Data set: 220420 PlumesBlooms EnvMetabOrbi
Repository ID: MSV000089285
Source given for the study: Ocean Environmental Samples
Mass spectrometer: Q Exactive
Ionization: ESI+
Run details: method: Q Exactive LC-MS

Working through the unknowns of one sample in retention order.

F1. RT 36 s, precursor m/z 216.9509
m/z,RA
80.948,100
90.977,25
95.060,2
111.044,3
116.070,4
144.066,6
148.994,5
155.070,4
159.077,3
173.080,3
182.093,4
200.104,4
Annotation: Reads as inorganic or metal-containing ion.

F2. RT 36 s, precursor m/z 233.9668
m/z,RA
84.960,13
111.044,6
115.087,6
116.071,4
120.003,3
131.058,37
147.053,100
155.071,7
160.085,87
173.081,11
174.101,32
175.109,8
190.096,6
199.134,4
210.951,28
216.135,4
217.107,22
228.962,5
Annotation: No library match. No confident formula.

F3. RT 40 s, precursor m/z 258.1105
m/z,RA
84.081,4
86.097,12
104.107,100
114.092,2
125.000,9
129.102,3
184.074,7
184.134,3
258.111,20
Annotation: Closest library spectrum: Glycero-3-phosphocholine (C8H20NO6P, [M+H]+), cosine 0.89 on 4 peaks; too weak to name it. Candidate ion formulas, none certain: C8H21NO6P+ (62% of fragment height); C10H21KNO4+ (72% of fragment height). Low-mass fragments fit 104.107 C5H14NO+, 86.097 C5H12N+. Often a marker: 104.107 (choline); isomers are possible.

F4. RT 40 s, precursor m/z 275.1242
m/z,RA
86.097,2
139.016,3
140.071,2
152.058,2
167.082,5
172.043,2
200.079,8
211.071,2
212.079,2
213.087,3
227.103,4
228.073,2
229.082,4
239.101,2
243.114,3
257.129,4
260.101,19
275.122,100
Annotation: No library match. No confident formula. Neutral losses: C2H6O to 229.082. Low-mass fragments fit 167.082 C8H11N2O2+, 140.071 C7H10NO2+, 86.097 C5H12N+.

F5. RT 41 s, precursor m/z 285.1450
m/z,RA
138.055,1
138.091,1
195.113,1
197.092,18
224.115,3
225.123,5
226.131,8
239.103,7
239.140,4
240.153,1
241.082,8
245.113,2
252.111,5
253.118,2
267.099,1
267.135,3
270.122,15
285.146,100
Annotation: [M+H]+ of C13H20N2O5; probably Palythene, CC=CNC1=C(OC)C(=NCC(=O)O)CC(O)(CO)C1 or a near isomer. Likely class: Carboxylic acids and derivatives.
Candidates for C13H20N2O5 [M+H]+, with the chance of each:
- Palythene, CC=CNC1=C(OC)C(=NCC(=O)O)CC(O)(CO)C1 0.46
- something else 0.54
Peaks:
- m/z 285.146 C13H21N2O5+ (precursor)
- m/z 270.122 C12H18N2O5+•
- m/z 267.135 C13H19N2O4+ (H2O lost)
- m/z 253.118 C12H17N2O4+ (CH4O lost)
- m/z 252.111 C12H16N2O4+•
- m/z 245.113 C10H17N2O5+ (C3H4 lost)
- m/z 241.082 C10H13N2O5+ (C3H8 lost)
- m/z 239.140 C12H19N2O3+ (CH2O2 lost)
- m/z 239.103 C11H15N2O4+ (C2H6O lost)
- m/z 226.131 C11H18N2O3+•
- m/z 225.123 C11H17N2O3+ (C2H4O2 lost)
- m/z 224.115 C11H16N2O3+•
- m/z 197.092 C9H13N2O3+ (C4H8O2 lost)
- m/z 195.113 C10H15N2O2+ (C3H6O3 lost)
- m/z 138.091 C8H12NO+
- m/z 138.055 C7H8NO2+

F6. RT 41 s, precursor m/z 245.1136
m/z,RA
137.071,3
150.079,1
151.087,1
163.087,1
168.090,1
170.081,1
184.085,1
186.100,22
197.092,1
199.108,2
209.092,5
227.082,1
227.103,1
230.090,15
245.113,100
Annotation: [M+H]+ of C10H16N2O5, probably Palythine, COC1=C(NCC(=O)O)CC(O)(CO)CC1=N. Likely class: Carboxylic acids and derivatives.
Candidates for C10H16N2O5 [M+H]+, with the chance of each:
- Palythine, COC1=C(NCC(=O)O)CC(O)(CO)CC1=N 0.79
- something else 0.21
Peaks:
- m/z 245.113 C10H17N2O5+ (precursor)
- m/z 230.090 C9H14N2O5+•
- m/z 227.103 C10H15N2O4+ (H2O lost)
- m/z 209.092 C10H13N2O3+ (2 H2O lost)
- m/z 199.108 C9H15N2O3+ (CH2O2 lost)
- m/z 197.092 C9H13N2O3+ (CH4O2 lost)
- m/z 151.087 C8H11N2O+ (C2H6O4 lost)
- m/z 137.071 C7H9N2O+

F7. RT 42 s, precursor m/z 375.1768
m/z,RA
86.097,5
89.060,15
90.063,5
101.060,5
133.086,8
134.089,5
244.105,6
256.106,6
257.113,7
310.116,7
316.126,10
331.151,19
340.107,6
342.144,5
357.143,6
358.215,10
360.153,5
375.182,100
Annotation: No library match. Candidate ion formulas, none certain: C16H27N2O8+ (73% of fragment height). Low-mass fragments fit 133.086 C6H13O3+, 101.060 C5H9O2+, 89.060 C4H9O2+, 86.097 C5H12N+. Often a marker: 133.086 (polyethylene glycol unit), 89.060 (polyethylene glycol unit), 86.097 (leucine or isoleucine immonium); isomers are possible.

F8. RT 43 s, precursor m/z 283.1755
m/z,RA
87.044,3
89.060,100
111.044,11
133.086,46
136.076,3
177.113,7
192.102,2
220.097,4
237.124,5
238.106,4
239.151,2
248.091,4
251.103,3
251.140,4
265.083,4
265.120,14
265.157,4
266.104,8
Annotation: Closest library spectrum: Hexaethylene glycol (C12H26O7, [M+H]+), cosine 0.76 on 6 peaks; too weak to name it. Candidate ion formulas, none certain: C12H27O7+ (40% of fragment height). Low-mass fragments fit 133.086 C6H13O3+, 89.060 C4H9O2+. Often a marker: 133.086 (polyethylene glycol unit), 89.060 (polyethylene glycol unit); isomers are possible.

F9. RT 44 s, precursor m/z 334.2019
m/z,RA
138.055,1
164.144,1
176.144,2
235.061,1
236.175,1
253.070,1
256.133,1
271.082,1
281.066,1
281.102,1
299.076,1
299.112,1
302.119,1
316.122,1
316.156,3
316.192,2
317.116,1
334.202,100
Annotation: Tentative composition C19H28NO4+.

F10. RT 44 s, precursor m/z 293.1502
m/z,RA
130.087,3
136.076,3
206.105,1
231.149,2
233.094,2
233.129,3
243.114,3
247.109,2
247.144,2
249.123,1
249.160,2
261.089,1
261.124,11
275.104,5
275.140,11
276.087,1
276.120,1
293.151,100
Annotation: Tentative composition C15H21N2O4+.
Peaks:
- m/z 293.151 C15H21N2O4+ (precursor)
- m/z 275.140 C15H19N2O3+ (H2O lost)
- m/z 261.124 C14H17N2O3+ (CH4O lost)
- m/z 249.160 C14H21N2O2+ (CO2 lost)
- m/z 249.123 C13H17N2O3+ (C2H4O lost)
- m/z 247.144 C14H19N2O2+ (CH2O2 lost)
- m/z 233.129 C13H17N2O2+ (C2H4O2 lost)
- m/z 231.149 C14H19N2O+ (CH2O3 lost)
- m/z 206.105 C11H14N2O2+•
- m/z 136.076 C8H10NO+
- m/z 130.087 C6H12NO2+

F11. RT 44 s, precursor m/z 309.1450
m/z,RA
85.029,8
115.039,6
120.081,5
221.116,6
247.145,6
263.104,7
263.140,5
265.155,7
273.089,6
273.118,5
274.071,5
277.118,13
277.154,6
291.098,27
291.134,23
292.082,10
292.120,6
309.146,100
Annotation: Ion formula C15H21N2O5+; adduct and structure open.

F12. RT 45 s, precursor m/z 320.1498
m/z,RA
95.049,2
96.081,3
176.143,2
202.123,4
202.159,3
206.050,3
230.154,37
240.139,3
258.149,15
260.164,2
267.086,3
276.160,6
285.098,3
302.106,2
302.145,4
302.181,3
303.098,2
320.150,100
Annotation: Likely formula C17H21NO5 ([M+H]+, ion C17H22NO5+).
Peaks:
- m/z 320.150 C17H22NO5+ (precursor)
- m/z 276.160 C16H22NO3+ (CO2 lost)
- m/z 258.149 C16H20NO2+ (CH2O3 lost)
- m/z 240.139 C16H18NO+ (CH4O4 lost)
- m/z 230.154 C15H20NO+ (C2H2O4 lost)
- m/z 202.159 C14H20N+
- m/z 202.123 C13H16NO+
- m/z 176.143 C12H18N+
- m/z 96.081 C6H10N+
- m/z 95.049 C6H7O+

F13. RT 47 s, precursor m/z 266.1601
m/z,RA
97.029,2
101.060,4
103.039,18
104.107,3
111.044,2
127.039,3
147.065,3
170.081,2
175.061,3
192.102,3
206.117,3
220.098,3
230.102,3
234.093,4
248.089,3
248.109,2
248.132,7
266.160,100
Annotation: Tentative composition C11H24NO6+. This spectrum alone may not be enough to confirm it.
Peaks:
- m/z 266.160 C11H24NO6+ (precursor)
- m/z 170.081 C8H12NO3+ (C3H12O3 lost)
- m/z 147.065 C6H11O4+
- m/z 127.039 C6H7O3+
- m/z 111.044 C6H7O2+
- m/z 104.107 C5H14NO+
- m/z 103.039 C4H7O3+
- m/z 101.060 C5H9O2+
- m/z 97.029 C5H5O2+

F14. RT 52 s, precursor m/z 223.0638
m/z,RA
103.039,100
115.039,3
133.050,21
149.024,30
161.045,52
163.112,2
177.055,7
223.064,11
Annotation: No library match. No confident formula. Low-mass fragments fit 161.045 C6H9O5+, 133.050 C5H9O4+, 103.039 C4H7O3+.

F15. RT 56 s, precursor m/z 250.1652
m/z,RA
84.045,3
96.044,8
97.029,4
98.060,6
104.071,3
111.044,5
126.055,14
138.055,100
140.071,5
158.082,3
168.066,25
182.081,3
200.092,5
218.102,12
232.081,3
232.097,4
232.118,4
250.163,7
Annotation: Tentative composition C11H24NO5+. This spectrum alone may not be enough to confirm it. Much of the strong signal is not assigned to this ion.

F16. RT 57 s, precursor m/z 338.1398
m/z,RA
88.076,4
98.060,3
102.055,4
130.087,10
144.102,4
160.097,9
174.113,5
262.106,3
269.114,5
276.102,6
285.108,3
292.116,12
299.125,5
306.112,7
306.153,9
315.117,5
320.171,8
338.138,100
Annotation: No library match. No confident formula. Low-mass fragments fit 174.113 C8H16NO3+, 160.097 C7H14NO3+, 144.102 C7H14NO2+, 130.087 C6H12NO2+, 102.055 C4H8NO2+, 98.060 C5H8NO+, 88.076 C4H10NO+.

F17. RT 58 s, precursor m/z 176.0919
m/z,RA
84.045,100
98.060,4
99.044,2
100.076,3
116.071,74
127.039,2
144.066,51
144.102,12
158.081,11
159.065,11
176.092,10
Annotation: [M+H]+ of C7H13NO4; best candidate, uncertain: dimethyl 2-aminopentanedioate, COC(=O)CCC(N)C(=O)OC. Likely class: Carboxylic acids and derivatives.
Candidates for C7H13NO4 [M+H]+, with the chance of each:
- dimethyl 2-aminopentanedioate, COC(=O)CCC(N)C(=O)OC 0.70
- something else 0.30
Peaks:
- m/z 176.092 C7H14NO4+ (precursor)
- m/z 159.065 C7H11O4+ (NH3 lost)
- m/z 158.081 C7H12NO3+ (H2O lost)
- m/z 144.066 C6H10NO3+ (CH4O lost)
- m/z 116.071 C5H10NO2+ (C2H4O2 lost)
- m/z 98.060 C5H8NO+ (C2H6O3 lost)
- m/z 84.045 C4H6NO+ (C3H8O3 lost)

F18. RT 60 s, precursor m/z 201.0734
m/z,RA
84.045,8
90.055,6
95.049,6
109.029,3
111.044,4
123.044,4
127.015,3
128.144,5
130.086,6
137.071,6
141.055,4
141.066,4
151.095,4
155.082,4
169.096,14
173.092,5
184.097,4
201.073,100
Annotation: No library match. No confident formula. Low-mass fragments fit 141.066 C6H9N2O2+, 137.071 C7H9N2O+, 90.055 C3H8NO2+, 84.045 C4H6NO+. Often a marker: 84.045 (glutamate or glutamine fragment); isomers are possible.

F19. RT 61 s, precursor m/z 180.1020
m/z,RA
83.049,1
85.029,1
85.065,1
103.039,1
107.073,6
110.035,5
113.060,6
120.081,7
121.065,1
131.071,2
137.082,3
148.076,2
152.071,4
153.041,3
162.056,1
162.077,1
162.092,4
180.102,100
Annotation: Likely formula C10H13NO2 ([M+H]+, ion C10H14NO2+).
Peaks:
- m/z 180.102 C10H14NO2+ (precursor)
- m/z 162.092 C10H12NO+ (H2O lost)
- m/z 152.071 C8H10NO2+ (C2H4 lost)
- m/z 148.076 C9H10NO+ (CH4O lost)
- m/z 121.065 C8H9O+ (C2H5NO lost)
- m/z 120.081 C8H10N+ (C2H4O2 lost)
- m/z 113.060 C6H9O2+ (C4H5N lost)
- m/z 107.073 C7H9N+•
- m/z 85.065 C5H9O+ (C5H5NO lost)
- m/z 85.029 C4H5O2+ (C6H9N lost)
- m/z 83.049 C5H7O+ (C5H7NO lost)

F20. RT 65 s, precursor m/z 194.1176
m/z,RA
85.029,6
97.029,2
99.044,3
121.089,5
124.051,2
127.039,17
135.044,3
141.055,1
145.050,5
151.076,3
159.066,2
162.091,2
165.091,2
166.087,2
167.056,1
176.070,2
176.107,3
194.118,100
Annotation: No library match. No confident formula. Neutral losses: H2O to 176.107, CH4O to 162.091, C3H9N to 135.044. Low-mass fragments fit 166.087 C9H12NO2+, 165.091 C10H13O2+, 151.076 C9H11O2+, 124.051 C5H6N3O+, 99.044 C5H7O2+, 97.029 C5H5O2+, 85.029 C4H5O2+.

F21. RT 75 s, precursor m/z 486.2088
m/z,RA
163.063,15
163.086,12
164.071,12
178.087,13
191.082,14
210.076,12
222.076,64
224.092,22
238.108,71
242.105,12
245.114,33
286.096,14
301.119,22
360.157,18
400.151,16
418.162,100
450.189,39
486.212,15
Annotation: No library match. No confident formula. Neutral losses: 2 H2O to 450.189. Low-mass fragments fit 163.086 C9H11N2O+.

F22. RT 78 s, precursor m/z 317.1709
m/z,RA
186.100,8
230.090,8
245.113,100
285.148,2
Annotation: Likely formula C14H24N2O6 ([M+H]+, ion C14H25N2O6+). Likely class: Carboxylic acids and derivatives.
Peaks:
- m/z 245.113 C10H17N2O5+ (C4H8O lost)

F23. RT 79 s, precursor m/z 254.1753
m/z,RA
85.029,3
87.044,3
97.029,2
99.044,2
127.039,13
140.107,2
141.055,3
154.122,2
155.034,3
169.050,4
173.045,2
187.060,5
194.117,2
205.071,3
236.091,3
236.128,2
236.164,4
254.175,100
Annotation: Tentative composition C14H24NO3+. This ion alone may not settle the call.
Peaks:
- m/z 254.175 C14H24NO3+ (precursor)
- m/z 236.164 C14H22NO2+ (H2O lost)
- m/z 154.122 C9H16NO+
- m/z 141.055 C7H9O3+
- m/z 140.107 C8H14NO+
- m/z 127.039 C6H7O3+
- m/z 99.044 C5H7O2+
- m/z 97.029 C5H5O2+
- m/z 87.044 C4H7O2+
- m/z 85.029 C4H5O2+

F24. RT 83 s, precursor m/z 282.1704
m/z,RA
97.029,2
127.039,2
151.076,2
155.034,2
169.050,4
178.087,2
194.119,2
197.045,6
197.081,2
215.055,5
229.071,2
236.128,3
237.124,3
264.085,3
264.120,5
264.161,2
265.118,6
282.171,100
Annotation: Tentative composition C15H24NO4+.

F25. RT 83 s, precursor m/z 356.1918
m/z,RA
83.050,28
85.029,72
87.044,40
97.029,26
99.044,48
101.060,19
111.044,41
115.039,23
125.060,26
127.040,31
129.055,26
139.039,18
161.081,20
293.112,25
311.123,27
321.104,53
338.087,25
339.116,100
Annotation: Likely formula C14H26O9 ([M+NH4]+, ion C14H30NO9+).
Peaks:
- m/z 161.081 C7H13O4+
- m/z 139.039 C7H7O3+
- m/z 129.055 C6H9O3+
- m/z 127.040 C6H7O3+
- m/z 125.060 C7H9O2+
- m/z 115.039 C5H7O3+
- m/z 111.044 C6H7O2+
- m/z 101.060 C5H9O2+
- m/z 99.044 C5H7O2+
- m/z 97.029 C5H5O2+
- m/z 87.044 C4H7O2+
- m/z 85.029 C4H5O2+
- m/z 83.050 C5H7O+
